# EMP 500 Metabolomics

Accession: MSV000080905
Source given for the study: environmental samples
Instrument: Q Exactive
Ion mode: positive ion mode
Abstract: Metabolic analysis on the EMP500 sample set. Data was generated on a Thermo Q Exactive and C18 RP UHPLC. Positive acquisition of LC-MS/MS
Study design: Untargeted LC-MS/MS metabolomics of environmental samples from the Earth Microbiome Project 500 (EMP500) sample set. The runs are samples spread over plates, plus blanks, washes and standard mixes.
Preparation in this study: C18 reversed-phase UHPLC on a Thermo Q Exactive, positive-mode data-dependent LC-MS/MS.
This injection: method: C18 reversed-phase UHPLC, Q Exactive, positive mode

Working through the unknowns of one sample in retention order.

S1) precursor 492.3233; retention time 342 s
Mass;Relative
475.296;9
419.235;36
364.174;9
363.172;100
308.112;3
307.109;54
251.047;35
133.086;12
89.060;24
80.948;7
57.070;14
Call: Main product ions: 475.296 C28H44O4P+, 419.235 C24H36O4P+, 363.172 C20H28O4P+, 307.109 C16H20O4P+, 251.047 C12H12O4P+, 57.070 C4H9+. [M+NH4]+ of C28H43O4P; best candidate, uncertain: bis(2,4-ditert-butylphenyl) hydrogen phosphate, CC(C)(C)c1ccc(OP(=O)(O)Oc2ccc(C(C)(C)C)cc2C(C)(C)C)c(C(C)(C)C)c1. Estimated probability 0.63.
Possible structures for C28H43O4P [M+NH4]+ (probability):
- bis(2,4-ditert-butylphenyl) hydrogen phosphate, CC(C)(C)c1ccc(OP(=O)(O)Oc2ccc(C(C)(C)C)cc2C(C)(C)C)c(C(C)(C)C)c1 63%
- bis(2,6-ditert-butylphenyl) hydrogen phosphate, CC(C)(C)c1cccc(C(C)(C)C)c1OP(=O)(O)Oc1c(C(C)(C)C)cccc1C(C)(C)C 4%
- bis(3,5-ditert-butylphenyl) hydrogen phosphate, CC(C)(C)c1cc(OP(=O)(O)Oc2cc(C(C)(C)C)cc(C(C)(C)C)c2)cc(C(C)(C)C)c1 3%
- something else 30%

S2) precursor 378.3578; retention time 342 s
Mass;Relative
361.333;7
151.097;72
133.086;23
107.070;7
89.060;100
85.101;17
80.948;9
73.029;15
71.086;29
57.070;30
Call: Peaks explained: 151.097 C6H15O4+, 57.070 C4H9+. [M+NH4]+ of C21H44O4; probably 2-[2-(2-pentadecoxyethoxy)ethoxy]ethanol, CCCCCCCCCCCCCCCOCCOCCOCCO or a near isomer. Estimated probability 0.70.
Possible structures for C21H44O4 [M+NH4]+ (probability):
- 2-[2-(2-pentadecoxyethoxy)ethoxy]ethanol, CCCCCCCCCCCCCCCOCCOCCOCCO 70%
- something else 30%

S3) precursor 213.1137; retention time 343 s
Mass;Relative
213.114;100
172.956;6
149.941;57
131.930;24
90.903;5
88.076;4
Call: Likely inorganic or metal-containing ion. Estimated probability 0.80.

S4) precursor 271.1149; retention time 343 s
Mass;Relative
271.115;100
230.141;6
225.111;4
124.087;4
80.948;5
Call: Likely inorganic or metal-containing ion. A better scan would help confirm this. Estimated probability 0.77.

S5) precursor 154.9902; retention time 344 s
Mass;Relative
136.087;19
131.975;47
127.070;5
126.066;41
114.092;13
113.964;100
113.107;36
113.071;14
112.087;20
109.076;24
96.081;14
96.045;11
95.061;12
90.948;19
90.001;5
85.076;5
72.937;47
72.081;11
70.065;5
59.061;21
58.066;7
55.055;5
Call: Probably not a sample metabolite as such: iron adduct ion, FeC4H7N2O+. Estimated probability 0.93.

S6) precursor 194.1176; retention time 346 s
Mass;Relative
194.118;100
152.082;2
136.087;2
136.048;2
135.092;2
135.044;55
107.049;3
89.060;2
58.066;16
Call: Precursor loses C3H9N to 135.044. Main product ions: 135.044 C8H7O2+, 107.049 C7H7O+, 58.066 C3H8N+. Likely formula C11H16NO2 ([M]+, ion C11H16NO2+). Estimated probability 0.87.
Possible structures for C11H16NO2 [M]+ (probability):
- (4-carboxyphenyl)methyl-trimethylazanium, C[N+](C)(C)Cc1ccc(C(=O)O)cc1 57%
- (3-carboxyphenyl)methyl-trimethylazanium, C[N+](C)(C)Cc1cccc(C(=O)O)c1 6%
- something else 37%

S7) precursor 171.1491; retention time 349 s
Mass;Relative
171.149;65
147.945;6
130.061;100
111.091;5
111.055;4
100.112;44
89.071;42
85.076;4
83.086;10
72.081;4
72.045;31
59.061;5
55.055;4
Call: Fragment formulas: 100.112 C6H14N+, 89.071 C3H9N2O+. Likely formula C9H18N2O ([M+H]+, ion C9H19N2O+). Estimated probability 0.91.

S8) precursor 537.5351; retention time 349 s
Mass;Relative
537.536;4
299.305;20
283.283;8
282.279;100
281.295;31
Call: Main product ions: 299.305 C18H39N2O+, 282.279 C18H36NO+, 281.295 C18H37N2+. [M+H]+ of C34H68N2O2; a weak lead is N-[2-(hexadecanoylamino)ethyl]hexadecanamide, CCCCCCCCCCCCCCCC(=O)NCCNC(=O)CCCCCCCCCCCCCCC or something close to it. Class: Fatty Acyls. Estimated probability 0.68.
Possible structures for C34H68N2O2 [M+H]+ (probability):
- N-[2-(hexadecanoylamino)ethyl]hexadecanamide, CCCCCCCCCCCCCCCC(=O)NCCNC(=O)CCCCCCCCCCCCCCC 68%
- something else 32%

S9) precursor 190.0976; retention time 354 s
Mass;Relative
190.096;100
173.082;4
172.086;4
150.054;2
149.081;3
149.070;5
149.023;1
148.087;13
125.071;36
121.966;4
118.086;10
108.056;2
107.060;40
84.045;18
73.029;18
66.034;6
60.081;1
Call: Precursor loses C2H2O to 148.087. Peaks explained: 125.071 C6H9N2O+, 107.060 C6H7N2+. Likely formula C10H11N3O ([M+H]+, ion C10H12N3O+). Estimated probability 0.72.
Possible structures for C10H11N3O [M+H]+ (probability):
- Cc1cc(C)n2c(=O)cc(C)nc2n1 (in silico) 12%
- something else 88%

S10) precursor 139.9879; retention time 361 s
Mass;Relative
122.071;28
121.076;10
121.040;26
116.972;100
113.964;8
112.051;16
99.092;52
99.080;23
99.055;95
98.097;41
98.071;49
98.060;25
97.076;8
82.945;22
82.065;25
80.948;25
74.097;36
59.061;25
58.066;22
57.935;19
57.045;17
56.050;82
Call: Unassigned.

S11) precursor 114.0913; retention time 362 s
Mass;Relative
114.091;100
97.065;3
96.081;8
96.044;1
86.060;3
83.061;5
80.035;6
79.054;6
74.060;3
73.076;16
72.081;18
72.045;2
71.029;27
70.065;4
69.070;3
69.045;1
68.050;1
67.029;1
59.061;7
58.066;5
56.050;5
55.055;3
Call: Precursor loses H2O to 96.081, H2O + NH3 to 79.054, C2H2O to 72.081, CH3NO to 69.070. Assigned ions: 96.081 C6H10N+, 72.081 C4H10N+. Likely formula C6H11NO ([M+H]+, ion C6H12NO+).

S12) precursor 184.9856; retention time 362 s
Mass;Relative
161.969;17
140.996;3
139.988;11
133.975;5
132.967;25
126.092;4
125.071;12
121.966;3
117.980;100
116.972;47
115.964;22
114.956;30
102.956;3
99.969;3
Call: Likely inorganic or metal-containing ion. Estimated probability 0.80.

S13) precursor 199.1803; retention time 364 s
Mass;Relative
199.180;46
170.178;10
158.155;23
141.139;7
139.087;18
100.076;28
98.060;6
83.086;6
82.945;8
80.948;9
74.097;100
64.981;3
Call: Main product ions: 100.076 C5H10NO+, 74.097 C4H12N+. Likely formula C11H22N2O ([M+H]+, ion C11H23N2O+). Estimated probability 0.84.
Possible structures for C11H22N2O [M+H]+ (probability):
- 3-cyclohexyl-1,1-diethylurea, CCN(CC)C(=O)NC1CCCCC1 36%
- something else 64%

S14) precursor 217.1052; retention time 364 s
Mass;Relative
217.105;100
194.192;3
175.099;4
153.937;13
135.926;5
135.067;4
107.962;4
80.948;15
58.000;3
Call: Likely inorganic or metal-containing ion. A better scan would help confirm this. Estimated probability 0.78.

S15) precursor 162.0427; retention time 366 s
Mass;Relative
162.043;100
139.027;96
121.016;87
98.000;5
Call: Probably not a sample metabolite as such: calcium adduct ion, CaC2H10N4O2+. Estimated probability 0.67.

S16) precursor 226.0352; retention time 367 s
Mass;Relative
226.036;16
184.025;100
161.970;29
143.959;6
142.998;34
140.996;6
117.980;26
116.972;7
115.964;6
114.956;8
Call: Likely inorganic or metal-containing ion. A better scan would help confirm this. Estimated probability 0.78.

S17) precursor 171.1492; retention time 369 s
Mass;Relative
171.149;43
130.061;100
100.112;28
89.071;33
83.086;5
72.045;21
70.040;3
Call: Main product ions: 100.112 C6H14N+, 89.071 C3H9N2O+, 83.086 C6H11+, 72.045 C3H6NO+. Likely formula C9H18N2O ([M+H]+, ion C9H19N2O+).

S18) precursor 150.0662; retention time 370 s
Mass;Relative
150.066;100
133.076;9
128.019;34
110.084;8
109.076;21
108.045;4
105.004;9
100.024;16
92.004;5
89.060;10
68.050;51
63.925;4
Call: Ion formula probably C7H8N3O+. This spectrum alone may not be enough to confirm it.

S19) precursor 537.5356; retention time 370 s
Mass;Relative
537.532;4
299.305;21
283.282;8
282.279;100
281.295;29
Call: Assigned ions: 299.305 C18H39N2O+, 282.279 C18H36NO+, 281.295 C18H37N2+. [M+H]+ of C34H68N2O2; a weak lead is N-[2-(hexadecanoylamino)ethyl]hexadecanamide, CCCCCCCCCCCCCCCC(=O)NCCNC(=O)CCCCCCCCCCCCCCC or something close to it. Estimated probability 0.68.
Possible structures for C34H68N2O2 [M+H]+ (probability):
- N-[2-(hexadecanoylamino)ethyl]hexadecanamide, CCCCCCCCCCCCCCCC(=O)NCCNC(=O)CCCCCCCCCCCCCCC 68%
- something else 32%

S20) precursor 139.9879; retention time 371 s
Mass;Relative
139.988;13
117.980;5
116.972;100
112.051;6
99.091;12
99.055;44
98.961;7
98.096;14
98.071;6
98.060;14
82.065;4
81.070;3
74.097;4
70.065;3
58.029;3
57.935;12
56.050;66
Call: Probably not a sample metabolite as such: nickel adduct ion, NiC4H6N2+. Estimated probability 0.60.

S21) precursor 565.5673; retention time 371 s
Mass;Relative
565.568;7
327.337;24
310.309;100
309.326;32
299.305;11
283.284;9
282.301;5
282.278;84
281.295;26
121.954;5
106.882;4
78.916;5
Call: Peaks explained: 310.309 C20H40NO+, 282.278 C18H36NO+. [M+H]+ of C36H72N2O2; probably N-[2-(hexadecanoylamino)ethyl]octadecanamide, CCCCCCCCCCCCCCCCCC(=O)NCCNC(=O)CCCCCCCCCCCCCCC or a near isomer. Estimated probability 0.73.
Possible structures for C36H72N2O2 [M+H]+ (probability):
- N-[2-(hexadecanoylamino)ethyl]octadecanamide, CCCCCCCCCCCCCCCCCC(=O)NCCNC(=O)CCCCCCCCCCCCCCC 73%
- something else 27%

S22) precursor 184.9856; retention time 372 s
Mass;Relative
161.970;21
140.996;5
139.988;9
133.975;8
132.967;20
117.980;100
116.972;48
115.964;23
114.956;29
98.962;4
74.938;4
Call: Likely inorganic or metal-containing ion. Estimated probability 0.80.
